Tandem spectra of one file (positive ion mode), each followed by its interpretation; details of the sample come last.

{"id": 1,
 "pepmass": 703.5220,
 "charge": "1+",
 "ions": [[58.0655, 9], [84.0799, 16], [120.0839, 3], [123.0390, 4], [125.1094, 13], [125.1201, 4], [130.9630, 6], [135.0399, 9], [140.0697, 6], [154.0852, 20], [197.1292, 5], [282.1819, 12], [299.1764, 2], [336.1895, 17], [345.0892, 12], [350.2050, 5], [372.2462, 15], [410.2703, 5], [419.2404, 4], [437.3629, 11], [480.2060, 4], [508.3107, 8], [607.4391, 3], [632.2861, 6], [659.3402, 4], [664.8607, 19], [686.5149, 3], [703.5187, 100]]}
Small ions: 84.0799 C5H10N+, 58.0655 C3H8N+. Formula: undetermined. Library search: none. Elutes at 523 s.

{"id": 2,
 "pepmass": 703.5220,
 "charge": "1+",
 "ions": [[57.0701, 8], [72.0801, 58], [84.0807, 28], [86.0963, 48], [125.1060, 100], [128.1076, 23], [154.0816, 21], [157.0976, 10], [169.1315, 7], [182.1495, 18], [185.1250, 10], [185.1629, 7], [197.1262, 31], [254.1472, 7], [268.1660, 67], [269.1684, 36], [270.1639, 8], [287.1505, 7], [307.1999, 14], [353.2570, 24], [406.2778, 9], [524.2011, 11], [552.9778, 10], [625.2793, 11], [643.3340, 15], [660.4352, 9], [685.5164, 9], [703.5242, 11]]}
Small ions: 128.1076 C7H14NO+, 86.0963 C5H12N+, 84.0807 C5H10N+, 72.0801 C4H10N+, 57.0701 C4H9+. Formula: undetermined. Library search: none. Elutes at 524 s.

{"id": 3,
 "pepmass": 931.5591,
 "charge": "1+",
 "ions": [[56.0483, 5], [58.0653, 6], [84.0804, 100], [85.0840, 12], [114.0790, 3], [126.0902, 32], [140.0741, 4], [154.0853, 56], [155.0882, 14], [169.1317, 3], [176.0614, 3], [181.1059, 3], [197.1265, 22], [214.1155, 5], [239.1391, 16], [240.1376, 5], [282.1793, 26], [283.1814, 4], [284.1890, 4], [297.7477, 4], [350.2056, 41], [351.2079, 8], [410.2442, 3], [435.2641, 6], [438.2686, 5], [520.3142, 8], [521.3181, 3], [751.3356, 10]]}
Small ions: 84.0804 C5H10N+, 58.0653 C3H8N+. Formula: undetermined. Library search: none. Elutes at 525 s.

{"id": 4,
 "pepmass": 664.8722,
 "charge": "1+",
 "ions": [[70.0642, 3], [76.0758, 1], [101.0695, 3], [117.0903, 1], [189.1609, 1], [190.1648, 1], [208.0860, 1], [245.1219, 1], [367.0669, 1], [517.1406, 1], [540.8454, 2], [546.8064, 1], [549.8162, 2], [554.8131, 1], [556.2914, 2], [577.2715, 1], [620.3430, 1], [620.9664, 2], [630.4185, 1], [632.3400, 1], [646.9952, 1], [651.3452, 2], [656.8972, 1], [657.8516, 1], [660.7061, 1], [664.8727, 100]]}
Small ions: 76.0758 C3H10NO+, 70.0642 C4H8N+. Formula: undetermined. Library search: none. Elutes at 525 s.

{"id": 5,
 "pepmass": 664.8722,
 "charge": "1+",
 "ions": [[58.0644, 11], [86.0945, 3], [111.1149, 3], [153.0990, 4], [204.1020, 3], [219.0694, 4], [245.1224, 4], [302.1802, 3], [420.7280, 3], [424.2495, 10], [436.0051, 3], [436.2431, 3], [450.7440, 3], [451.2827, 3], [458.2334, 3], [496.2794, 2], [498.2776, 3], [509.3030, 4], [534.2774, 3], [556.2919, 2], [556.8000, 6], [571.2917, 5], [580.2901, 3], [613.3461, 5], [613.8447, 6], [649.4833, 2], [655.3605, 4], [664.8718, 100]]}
Small ions: 58.0644 C3H8N+. Formula: undetermined. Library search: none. Elutes at 526 s.

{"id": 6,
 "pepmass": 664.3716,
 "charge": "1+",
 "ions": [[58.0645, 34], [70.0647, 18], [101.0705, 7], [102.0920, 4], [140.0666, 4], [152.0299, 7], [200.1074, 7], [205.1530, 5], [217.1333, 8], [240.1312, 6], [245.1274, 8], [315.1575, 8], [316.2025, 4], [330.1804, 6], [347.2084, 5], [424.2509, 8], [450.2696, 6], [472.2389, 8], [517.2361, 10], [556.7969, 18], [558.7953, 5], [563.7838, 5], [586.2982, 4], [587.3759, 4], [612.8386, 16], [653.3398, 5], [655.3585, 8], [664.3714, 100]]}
Small ions: 102.0920 C5H12NO+, 101.0705 C4H9N2O+, 70.0647 C4H8N+, 58.0645 C3H8N+. Formula: undetermined. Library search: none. Elutes at 528 s.

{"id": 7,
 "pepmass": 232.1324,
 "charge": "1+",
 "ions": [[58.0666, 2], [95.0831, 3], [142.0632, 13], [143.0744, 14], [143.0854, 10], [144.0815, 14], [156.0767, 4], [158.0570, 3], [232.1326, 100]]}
Ion formula C14H18NO2+; adduct and structure open. This scan alone may not settle the call. Elutes at 529 s.

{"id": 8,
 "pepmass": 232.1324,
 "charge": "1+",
 "ions": [[59.0507, 4], [65.0392, 7, "C5H5+"], [89.0386, 4, "C7H5+"], [103.0543, 16, "C8H7+"], [104.0474, 3], [115.0533, 100, "C9H7+"], [116.0569, 30], [128.0621, 2], [130.0657, 5, "C9H8N+"], [131.0692, 12], [140.0503, 11], [141.0587, 13], [142.0643, 70, "C10H8N+ (C4H10O2 lost)"], [143.0694, 4], [150.0439, 7], [203.0792, 7]]}
Best ion formula, uncertain: C14H18NO2+. Elutes at 529 s.

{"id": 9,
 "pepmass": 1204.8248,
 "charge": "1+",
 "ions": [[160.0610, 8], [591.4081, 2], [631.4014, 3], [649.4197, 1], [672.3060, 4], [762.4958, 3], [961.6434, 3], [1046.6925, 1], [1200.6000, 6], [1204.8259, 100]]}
Tentatively Leucinostatin B, CCC(=O)CC(O)CC(C)CC(NC(=O)C1CC(C)CN1C(=O)C=CC(C)CC)C(=O)NC(C(=O)NC(C)(C)C(=O)NC(CC(C)C)C(=O)NC(CC(C)C)C(=O)NC(C)(C)C(=O)NC(C)(C)C(=O)NCCC(=O)NC(C)CNC)C(O)C(C)C or a related isomer (C61H109N11O13, [M+H]+). Elutes at 529 s.

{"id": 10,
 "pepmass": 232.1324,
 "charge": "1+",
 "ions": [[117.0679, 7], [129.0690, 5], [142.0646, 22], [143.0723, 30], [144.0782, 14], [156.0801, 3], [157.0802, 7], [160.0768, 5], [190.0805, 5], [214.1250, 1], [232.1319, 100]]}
Small ions: 156.0801 C11H10N+, 142.0646 C10H8N+, 129.0690 C10H9+. Formula: undetermined. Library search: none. Elutes at 531 s.

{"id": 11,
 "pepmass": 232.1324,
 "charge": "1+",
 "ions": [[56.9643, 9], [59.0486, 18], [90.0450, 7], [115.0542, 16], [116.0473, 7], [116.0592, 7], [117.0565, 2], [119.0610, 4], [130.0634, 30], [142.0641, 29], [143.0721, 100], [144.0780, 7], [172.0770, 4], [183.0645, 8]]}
Tentative formulas, best first: C14H18NO2+, score 0.85. The first would be C14H17NO2 as [M+H]+. Assuming C14H18NO2+: peaks explained: 142.0641 C10H8N+, 115.0542 C9H7+, 59.0486 C3H7O+. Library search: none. Elutes at 531 s.

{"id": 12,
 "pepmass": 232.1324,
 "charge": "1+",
 "ions": [[55.9340, 34], [77.0359, 12], [103.0530, 63], [115.0539, 73, "C9H7+"], [115.1133, 4], [116.0586, 57], [117.0527, 14], [130.0650, 19, "C9H8N+"], [131.0647, 18], [140.0459, 18], [141.0559, 23], [142.0645, 100, "C10H8N+ (C4H10O2 lost)"], [143.0718, 55, "C10H9N+•"], [154.0638, 9]]}
C14H18NO2+; most likely C14H17NO2 as [M+H]+. No structure assigned. This scan alone may not settle the call. Elutes at 531 s.

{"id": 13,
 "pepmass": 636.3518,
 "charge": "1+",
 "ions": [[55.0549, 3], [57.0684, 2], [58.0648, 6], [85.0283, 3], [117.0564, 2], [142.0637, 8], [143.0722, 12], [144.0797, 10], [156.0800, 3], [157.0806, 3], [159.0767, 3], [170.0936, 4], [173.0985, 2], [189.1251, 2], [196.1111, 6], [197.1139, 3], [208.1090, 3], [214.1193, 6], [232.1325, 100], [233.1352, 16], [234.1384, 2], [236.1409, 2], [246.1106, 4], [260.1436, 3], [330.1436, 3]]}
Small ions: 144.0797 C10H10N+, 58.0648 C3H8N+. Formula: undetermined. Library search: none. Elutes at 531 s.

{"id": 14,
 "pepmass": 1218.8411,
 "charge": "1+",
 "ions": [[157.1294, 2], [194.1499, 2, "C7H20N3O3+"], [199.1793, 2, "C11H23N2O+"], [436.2927, 3], [586.2812, 2], [631.4020, 3], [632.4072, 4], [649.4112, 2], [762.5024, 3], [857.5630, 1], [961.5478, 1, "C46H75N9O13+•"], [1046.6956, 1], [1076.7432, 1], [1218.8375, 100, "C62H112N11O13+ (precursor)"]]}
Ion formula C62H112N11O13+; adduct and structure open. Likely class: Peptidomimetics. Elutes at 532 s.

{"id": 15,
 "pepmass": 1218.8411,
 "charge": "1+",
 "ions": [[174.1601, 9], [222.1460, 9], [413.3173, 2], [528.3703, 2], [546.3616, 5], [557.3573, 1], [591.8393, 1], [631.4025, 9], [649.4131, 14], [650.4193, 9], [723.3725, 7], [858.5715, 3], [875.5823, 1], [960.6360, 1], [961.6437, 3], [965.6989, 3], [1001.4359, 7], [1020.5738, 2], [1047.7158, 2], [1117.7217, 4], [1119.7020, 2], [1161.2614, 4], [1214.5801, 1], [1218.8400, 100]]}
Ion formula C62H112N11O13+; adduct and structure open. Elutes at 532 s.

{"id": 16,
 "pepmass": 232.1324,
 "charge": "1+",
 "ions": [[57.0787, 1], [84.9582, 4], [142.0655, 15, "C10H8N+ (C4H10O2 lost)"], [143.0722, 16, "C10H9N+•"], [144.0770, 15], [214.1178, 12], [232.1320, 100, "C14H18NO2+ (precursor)"]]}
Best ion formula, uncertain: C14H18NO2+. Elutes at 532 s.

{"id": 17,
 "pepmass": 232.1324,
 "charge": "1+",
 "ions": [[91.0536, 12, "C7H7+"], [115.0552, 16], [130.0639, 15], [142.0651, 33, "C10H8N+ (C4H10O2 lost)"], [143.0722, 100, "C10H9N+•"], [144.0809, 14, "C10H10N+ (C4H8O2 lost)"], [156.0798, 4, "C11H10N+ (C3H8O2 lost)"], [162.1283, 8, "C11H16N+ (C3H2O2 lost)"], [167.0725, 5], [173.0772, 9], [191.0835, 16]]}
C14H18NO2+; most likely C14H17NO2 as [M+H]+. No structure assigned. Elutes at 532 s.

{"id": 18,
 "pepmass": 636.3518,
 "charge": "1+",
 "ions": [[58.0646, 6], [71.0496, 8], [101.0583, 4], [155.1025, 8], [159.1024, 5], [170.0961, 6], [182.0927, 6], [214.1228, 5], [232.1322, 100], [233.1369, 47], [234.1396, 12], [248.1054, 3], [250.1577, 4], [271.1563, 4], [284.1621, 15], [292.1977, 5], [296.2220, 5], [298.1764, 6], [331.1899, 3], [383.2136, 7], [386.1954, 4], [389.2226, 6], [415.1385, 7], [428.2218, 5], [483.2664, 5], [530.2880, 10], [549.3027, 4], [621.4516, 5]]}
Small ions: 170.0961 C12H12N+, 71.0496 C4H7O+, 58.0646 C3H8N+. Formula: undetermined. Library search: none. Elutes at 533 s.

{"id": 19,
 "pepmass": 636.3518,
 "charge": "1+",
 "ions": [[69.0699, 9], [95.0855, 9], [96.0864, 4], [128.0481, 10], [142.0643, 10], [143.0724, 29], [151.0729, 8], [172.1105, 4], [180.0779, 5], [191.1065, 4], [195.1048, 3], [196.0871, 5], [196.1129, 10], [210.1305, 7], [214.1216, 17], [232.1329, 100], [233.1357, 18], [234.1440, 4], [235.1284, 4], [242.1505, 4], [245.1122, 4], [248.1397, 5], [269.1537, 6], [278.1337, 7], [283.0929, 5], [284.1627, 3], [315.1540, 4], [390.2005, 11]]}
Small ions: 142.0643 C10H8N+, 95.0855 C7H11+, 69.0699 C5H9+. Formula: undetermined. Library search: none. Elutes at 534 s.

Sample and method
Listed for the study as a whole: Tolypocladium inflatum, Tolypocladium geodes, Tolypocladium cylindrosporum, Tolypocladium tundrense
MS platform: 6545 Q-TOF LC/MS
Preparation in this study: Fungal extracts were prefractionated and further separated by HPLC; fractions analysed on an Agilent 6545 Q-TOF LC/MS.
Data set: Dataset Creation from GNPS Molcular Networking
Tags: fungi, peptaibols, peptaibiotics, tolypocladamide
